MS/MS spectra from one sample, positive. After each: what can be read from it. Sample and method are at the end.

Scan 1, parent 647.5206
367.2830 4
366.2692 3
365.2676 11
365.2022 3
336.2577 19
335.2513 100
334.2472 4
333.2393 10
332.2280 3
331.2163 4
The ion is C38H72NaO6+. A better scan would help confirm this. Some main peaks are unassigned, so the spectrum may be mixed. It comes off at 425 s.

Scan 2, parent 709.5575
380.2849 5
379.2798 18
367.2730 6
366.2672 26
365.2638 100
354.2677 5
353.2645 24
Ion formula probably C39H79N2NaO5P+. Another ion of the same compound would help confirm this. It comes off at 430 s.

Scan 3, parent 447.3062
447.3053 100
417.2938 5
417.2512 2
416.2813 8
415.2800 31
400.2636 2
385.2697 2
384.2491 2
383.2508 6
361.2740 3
Mass differences fit CH2O to 417.2938, CH4O to 415.2800. Formula: undetermined. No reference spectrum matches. It comes off at 463 s.

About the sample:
Source given for the study: animalia
Instrument: maXis
Preparation in this study: Bile extracts, positive mode LC-MS/MS on a Bruker maXis instrument.
Sample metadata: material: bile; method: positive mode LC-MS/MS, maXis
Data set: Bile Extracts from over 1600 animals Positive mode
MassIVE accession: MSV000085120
